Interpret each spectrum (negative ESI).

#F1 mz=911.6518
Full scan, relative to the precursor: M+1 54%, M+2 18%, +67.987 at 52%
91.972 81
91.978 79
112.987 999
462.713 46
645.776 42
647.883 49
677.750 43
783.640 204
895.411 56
Best ion formula, uncertain: C48H93N2NaO10P-. Another ion of the same compound would help confirm this. Observed at 13.8 min. CE 27.5.

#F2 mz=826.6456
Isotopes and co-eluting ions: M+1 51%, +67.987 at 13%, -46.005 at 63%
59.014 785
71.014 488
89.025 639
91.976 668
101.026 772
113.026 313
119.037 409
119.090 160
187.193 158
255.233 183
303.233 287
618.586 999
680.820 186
Best ion formula, uncertain: C47H88NO10-. Another ion of the same compound would help confirm this. Observed at 13.9 min. CE 27.5.
Fragment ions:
  59.014 C2H3O2-
  71.014 C3H3O2-
  89.025 C3H5O3-
  101.026 C4H5O3-
  113.026 C5H5O3-
  119.037 C4H7O4-
  255.233 C16H31O2-
  303.233 C20H31O2-
  618.586 C40H76NO3-

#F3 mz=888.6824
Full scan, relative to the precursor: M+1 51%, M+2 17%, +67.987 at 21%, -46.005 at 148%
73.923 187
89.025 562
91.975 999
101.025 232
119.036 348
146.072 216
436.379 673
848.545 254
Best ion formula, uncertain: C49H94NO12-. This scan alone may not settle the call. Observed at 13.9 min. CE 27.5.
Fragment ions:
  89.025 C3H5O3-
  101.025 C4H5O3-
  119.036 C4H7O4-
  436.379 C27H50NO3-

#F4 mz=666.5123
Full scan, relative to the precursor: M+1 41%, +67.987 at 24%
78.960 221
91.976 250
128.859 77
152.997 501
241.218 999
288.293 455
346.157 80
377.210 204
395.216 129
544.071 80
Ranked ion formulas (unconfirmed): C35H73NO8P-, score 0.24. Observed at 14.0 min. CE 27.5.

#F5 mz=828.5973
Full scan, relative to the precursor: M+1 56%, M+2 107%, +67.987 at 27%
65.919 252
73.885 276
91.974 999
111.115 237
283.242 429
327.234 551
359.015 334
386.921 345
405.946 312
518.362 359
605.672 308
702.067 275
Best ion formula, uncertain: C49H83NO7P-. This scan alone may not settle the call. Some main peaks are unassigned, so the spectrum may be mixed. Observed at 14.1 min. CE 27.5.

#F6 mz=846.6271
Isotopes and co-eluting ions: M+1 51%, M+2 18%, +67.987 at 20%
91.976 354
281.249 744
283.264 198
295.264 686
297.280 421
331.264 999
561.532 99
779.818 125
C46H89NO10P-; most likely C45H88NO8P as [M+HCOO]-. No structure assigned. Likely class: Glycerophospholipids. This scan alone may not settle the call. Observed at 14.1 min. CE 27.5.
Fragment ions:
  281.249 C18H33O2-
  283.264 C18H35O2-
  295.264 C19H35O2-
  297.280 C19H37O2-
  331.264 C22H35O2-

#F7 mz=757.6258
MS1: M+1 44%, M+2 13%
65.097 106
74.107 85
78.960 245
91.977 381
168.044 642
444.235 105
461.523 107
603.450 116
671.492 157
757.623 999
Probably SM 38:1;O2, C43H87N2O6P, as [M-H]-. Observed at 14.1 min. CE 27.5.
Fragment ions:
  78.960 O3P-
  168.044 C4H11NO4P-
  603.450 C32H64N2O6P- (loss of C11H22)
  757.623 C43H86N2O6P- precursor

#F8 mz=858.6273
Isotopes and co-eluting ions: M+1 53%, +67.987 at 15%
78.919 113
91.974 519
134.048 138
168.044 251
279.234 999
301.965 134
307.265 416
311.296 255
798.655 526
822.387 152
C47H89NO10P-; most likely C46H88NO8P as [M+HCOO]-. No structure assigned. Likely class: Glycerophospholipids. This scan alone may not settle the call. Observed at 14.1 min. CE 27.5.
Fragment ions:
  168.044 C4H11NO4P-
  279.234 C18H31O2-
  307.265 C20H35O2-
  311.296 C20H39O2-

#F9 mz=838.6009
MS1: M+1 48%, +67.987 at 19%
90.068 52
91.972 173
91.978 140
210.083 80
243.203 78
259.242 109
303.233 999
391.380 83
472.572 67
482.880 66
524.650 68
Best ion formula, uncertain: C47H85NO9P-. Likely class: Glycerophospholipids. Observed at 14.2 min. CE 27.5.
Fragment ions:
  259.242 C19H31-
  303.233 C20H31O2-

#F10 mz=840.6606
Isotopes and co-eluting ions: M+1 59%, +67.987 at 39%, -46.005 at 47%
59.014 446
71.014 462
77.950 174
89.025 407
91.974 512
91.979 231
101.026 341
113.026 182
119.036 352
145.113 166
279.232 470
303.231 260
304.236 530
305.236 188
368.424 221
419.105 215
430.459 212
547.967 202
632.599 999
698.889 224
Best ion formula, uncertain: C48H90NO10-. Observed at 14.3 min. CE 27.5.
Fragment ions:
  59.014 C2H3O2-
  71.014 C3H3O2-
  89.025 C3H5O3-
  101.026 C4H5O3-
  113.026 C5H5O3-
  119.036 C4H7O4-
  279.232 C18H31O2-
  303.231 C20H31O2-
  305.236 C16H33O5-
  632.599 C41H78NO3-

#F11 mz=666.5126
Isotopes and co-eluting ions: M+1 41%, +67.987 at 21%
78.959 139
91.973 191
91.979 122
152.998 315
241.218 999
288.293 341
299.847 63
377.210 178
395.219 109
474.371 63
Ranked ion formulas (unconfirmed): C35H73NO8P-, score 0.34. Observed at 14.3 min. CE 27.5.

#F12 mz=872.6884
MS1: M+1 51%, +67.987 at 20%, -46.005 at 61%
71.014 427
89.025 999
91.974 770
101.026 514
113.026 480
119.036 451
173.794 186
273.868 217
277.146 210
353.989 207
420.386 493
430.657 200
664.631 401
Best ion formula, uncertain: C49H94NO11-. Observed at 14.3 min. CE 27.5.
Fragment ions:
  71.014 C3H3O2-
  89.025 C3H5O3-
  101.026 C4H5O3-
  113.026 C5H5O3-
  119.036 C4H7O4-
  277.146 C16H21O4-
  420.386 C27H50NO2-
  664.631 C42H82NO4-

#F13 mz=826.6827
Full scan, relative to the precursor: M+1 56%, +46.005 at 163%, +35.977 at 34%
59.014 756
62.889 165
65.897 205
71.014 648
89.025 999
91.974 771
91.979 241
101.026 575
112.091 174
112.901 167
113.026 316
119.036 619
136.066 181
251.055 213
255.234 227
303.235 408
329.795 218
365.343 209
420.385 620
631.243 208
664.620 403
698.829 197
Probably HexCer 42:1;O3, C48H93NO9, as [M-H]-. This scan alone may not settle the call. Observed at 14.3 min. CE 27.5.
Fragment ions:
  59.014 C2H3O2-
  71.014 C3H3O2-
  89.025 C3H5O3-
  101.026 C4H5O3-
  113.026 C5H5O3-
  119.036 C4H7O4-
  251.055 C12H11O6-
  255.234 C16H31O2-
  303.235 C20H31O2-
  365.343 C24H45O2-
  420.385 C27H50NO2-

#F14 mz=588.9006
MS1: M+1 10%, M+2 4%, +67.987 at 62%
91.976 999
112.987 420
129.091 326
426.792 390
Reads as inorganic or metal-containing ion. Observed at 14.4 min. CE 27.5.

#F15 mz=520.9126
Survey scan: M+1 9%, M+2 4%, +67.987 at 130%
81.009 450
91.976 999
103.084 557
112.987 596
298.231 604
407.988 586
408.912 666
Reads as inorganic or metal-containing ion. Observed at 14.4 min. CE 27.5.

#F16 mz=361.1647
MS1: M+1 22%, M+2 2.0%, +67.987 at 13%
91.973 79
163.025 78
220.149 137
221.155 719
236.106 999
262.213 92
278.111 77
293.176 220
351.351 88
Ranked ion formulas (unconfirmed): C20H25O6-, score 0.88. Top candidate: [M-H]- of C20H26O6. Assuming C20H25O6-: main product ions: 221.155 C14H21O2-, 163.025 C5H7O6-. Observed at 14.4 min. CE 27.5.

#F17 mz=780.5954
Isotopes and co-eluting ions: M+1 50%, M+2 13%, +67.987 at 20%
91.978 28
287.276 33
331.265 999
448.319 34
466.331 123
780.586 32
Probably PE O-40:4, C45H84NO7P, as [M-H]-. Observed at 14.4 min. CE 27.5.
Fragment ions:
  331.265 C22H35O2-
  466.331 C23H49NO6P-
  780.586 C45H83NO7P- precursor

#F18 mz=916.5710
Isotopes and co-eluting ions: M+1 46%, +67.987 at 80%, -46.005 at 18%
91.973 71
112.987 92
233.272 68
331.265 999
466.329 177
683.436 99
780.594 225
Best ion formula, uncertain: C49H82F3NO9P-. Another ion of the same compound would help confirm this. Observed at 14.4 min. CE 27.5.

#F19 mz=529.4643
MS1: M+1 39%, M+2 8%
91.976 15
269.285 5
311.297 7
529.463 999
Best ion formula, uncertain: C35H61O3-. Observed at 14.5 min. CE 27.5.

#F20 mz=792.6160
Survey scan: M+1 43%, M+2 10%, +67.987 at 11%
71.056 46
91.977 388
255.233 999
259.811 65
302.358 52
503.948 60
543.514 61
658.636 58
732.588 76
Tentatively the lipid PC O-34:0 (C42H86NO7P, [M+HCOO]-). This scan alone may not settle the call. Observed at 14.5 min. CE 27.5.
Fragment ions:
  255.233 C16H31O2-
  658.636 C40H84NO5- (loss of C3H3O4P)
  732.588 C41H83NO7P- (loss of C2H4O2)

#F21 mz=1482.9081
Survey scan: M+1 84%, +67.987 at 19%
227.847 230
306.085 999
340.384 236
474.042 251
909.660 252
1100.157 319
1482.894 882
Best ion formula, uncertain: C73H132N3O27-. Likely class: Sphingolipids. This scan alone may not settle the call. Observed at 14.5 min. CE 27.5.
Fragment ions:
  306.085 C11H16NO9-
  1482.894 C73H132N3O27- precursor
Candidates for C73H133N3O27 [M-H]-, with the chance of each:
  0.14 CCCCCCCCCCCCCC=CC(O)C(COC1OC(CO)C(OC2OC(CO)C(OC3OC(CO)C(O)C(O)C3NC(C)=O)C(OC3(C(=O)O)CC(O)C(NC(=O)CO)C(C(O)C(O)CO)O3)C2O)C(O)C1O)NC(=O)CCCCCCCCCCCCCCCCCCCCCCC
  0.03 GM2 t18:0/24:1, CCCCCCCCC=CCCCCCCCCCCCCCC(=O)NC(COC1OC(CO)C(OC2OC(CO)C(OC3OC(CO)C(O)C(O)C3NC(C)=O)C(OC3(C(=O)O)CC(O)C(NC(C)=O)C(C(O)C(O)CO)O3)C2O)C(O)C1O)C(O)C(O)CCCCCCCCCCCCCC
  0.83 none of these

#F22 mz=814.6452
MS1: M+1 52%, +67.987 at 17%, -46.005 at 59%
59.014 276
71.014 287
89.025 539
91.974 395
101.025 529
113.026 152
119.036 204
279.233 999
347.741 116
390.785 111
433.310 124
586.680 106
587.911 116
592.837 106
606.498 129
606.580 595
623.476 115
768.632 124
Best ion formula, uncertain: C46H88NO10-. Another ion of the same compound would help confirm this. Observed at 14.5 min. CE 27.5.
Fragment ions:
  59.014 C2H3O2-
  71.014 C3H3O2-
  89.025 C3H5O3-
  101.025 C4H5O3-
  113.026 C5H5O3-
  119.036 C4H7O4-
  279.233 C18H31O2-
  433.310 C30H41O2-
  606.498 C33H68NO8-
  623.476 C33H67O10- (loss of C13H21N)

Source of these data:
Species: Mus musculus
Mass spectrometer: Thermo Q Exactive Orbitrap
Material: blood plasma
Medium: high-fat diet
Treatment: dimethyl fumarate
Run details: diet: HFD; chromatography: Reversed phase; Thermo Acclaim C30 (150 x 2.1mm,3um)
Project: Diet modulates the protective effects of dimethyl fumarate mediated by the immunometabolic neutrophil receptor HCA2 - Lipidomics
